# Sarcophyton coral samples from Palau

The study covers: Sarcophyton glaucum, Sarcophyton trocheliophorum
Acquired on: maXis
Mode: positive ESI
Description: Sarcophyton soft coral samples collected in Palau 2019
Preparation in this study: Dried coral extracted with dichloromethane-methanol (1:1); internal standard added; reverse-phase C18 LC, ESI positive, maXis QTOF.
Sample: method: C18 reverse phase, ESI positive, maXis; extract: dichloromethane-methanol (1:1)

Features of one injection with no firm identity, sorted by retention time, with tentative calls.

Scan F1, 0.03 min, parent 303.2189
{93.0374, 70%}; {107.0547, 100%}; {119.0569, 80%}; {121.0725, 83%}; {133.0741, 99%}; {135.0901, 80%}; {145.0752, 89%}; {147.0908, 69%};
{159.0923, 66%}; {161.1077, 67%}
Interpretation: Fragments with one fitting formula: 161.1077 C10H13N2+.

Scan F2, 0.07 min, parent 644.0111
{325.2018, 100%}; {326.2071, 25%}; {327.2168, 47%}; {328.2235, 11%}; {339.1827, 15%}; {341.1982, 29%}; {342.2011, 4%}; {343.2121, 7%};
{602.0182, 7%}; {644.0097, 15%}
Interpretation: Reads as inorganic or metal-containing ion. This scan alone may not settle the call.

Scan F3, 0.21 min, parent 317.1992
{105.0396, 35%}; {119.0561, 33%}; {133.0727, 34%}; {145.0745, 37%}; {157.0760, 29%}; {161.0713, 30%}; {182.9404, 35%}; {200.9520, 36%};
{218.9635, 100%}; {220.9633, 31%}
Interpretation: Fragments with one fitting formula: 157.0760 C10H9N2+.

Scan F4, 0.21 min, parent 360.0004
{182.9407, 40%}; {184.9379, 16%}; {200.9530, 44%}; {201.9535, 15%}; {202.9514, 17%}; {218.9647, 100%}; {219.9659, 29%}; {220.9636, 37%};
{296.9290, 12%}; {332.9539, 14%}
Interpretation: Reads as inorganic or metal-containing ion.

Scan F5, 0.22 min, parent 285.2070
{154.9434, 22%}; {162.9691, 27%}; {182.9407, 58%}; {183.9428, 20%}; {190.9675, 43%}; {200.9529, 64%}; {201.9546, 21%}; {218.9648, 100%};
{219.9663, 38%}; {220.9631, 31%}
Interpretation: Reads as inorganic or metal-containing ion.

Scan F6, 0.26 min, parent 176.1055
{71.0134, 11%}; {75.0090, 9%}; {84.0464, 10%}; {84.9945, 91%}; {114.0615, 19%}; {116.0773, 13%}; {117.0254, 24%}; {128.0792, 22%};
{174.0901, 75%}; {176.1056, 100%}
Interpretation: Fragments with one fitting formula: 71.0134 C3H3O2+.

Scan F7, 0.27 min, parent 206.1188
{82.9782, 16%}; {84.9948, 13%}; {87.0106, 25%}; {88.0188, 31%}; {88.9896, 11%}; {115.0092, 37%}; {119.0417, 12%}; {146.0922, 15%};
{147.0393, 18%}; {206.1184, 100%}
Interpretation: No confident match or formula.

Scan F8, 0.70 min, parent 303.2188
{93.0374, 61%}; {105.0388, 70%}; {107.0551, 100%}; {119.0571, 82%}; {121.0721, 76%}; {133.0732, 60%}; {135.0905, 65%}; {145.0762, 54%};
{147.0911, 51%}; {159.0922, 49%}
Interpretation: Fragments with one fitting formula: 159.0922 C10H11N2+, 145.0762 C9H9N2+. Often a marker: 159.0922 (tryptophan immonium); isomers are possible.

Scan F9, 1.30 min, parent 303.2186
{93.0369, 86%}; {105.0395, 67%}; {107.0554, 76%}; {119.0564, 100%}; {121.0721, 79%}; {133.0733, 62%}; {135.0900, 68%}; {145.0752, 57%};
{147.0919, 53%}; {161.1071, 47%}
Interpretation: Fragments with one fitting formula: 161.1071 C10H13N2+.

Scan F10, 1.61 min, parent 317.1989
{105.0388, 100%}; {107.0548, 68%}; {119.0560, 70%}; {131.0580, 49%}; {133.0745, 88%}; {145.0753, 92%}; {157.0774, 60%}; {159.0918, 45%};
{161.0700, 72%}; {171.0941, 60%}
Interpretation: Fragments with one fitting formula: 159.0918 C10H11N2+. Often a marker: 159.0918 (tryptophan immonium); isomers are possible.

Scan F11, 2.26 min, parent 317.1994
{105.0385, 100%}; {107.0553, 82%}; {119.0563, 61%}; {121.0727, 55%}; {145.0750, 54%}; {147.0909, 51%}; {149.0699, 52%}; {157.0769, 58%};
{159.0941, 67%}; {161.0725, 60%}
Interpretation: Unassigned.

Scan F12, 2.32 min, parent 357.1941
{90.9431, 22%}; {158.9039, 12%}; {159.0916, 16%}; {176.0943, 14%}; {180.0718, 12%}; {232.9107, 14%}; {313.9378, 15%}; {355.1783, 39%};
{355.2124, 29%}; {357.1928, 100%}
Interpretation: Fragments with one fitting formula: 159.0916 C10H11N2+. Often a marker: 159.0916 (tryptophan immonium); isomers are possible.

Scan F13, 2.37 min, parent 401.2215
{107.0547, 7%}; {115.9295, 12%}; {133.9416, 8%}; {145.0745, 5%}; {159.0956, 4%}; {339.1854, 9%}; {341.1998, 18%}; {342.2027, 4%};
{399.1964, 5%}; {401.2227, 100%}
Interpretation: Losses from the precursor: C2H4O2 to 341.1998.

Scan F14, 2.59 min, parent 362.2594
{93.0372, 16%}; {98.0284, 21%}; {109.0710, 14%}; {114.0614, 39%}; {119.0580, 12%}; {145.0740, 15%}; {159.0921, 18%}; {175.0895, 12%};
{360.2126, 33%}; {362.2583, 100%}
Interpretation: Fragments with one fitting formula: 159.0921 C10H11N2+. Often a marker: 159.0921 (tryptophan immonium); isomers are possible.

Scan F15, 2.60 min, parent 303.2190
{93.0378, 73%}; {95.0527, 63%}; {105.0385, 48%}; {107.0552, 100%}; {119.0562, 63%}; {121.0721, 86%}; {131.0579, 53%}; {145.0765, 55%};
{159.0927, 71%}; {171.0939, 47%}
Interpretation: Fragments with one fitting formula: 145.0765 C9H9N2+.
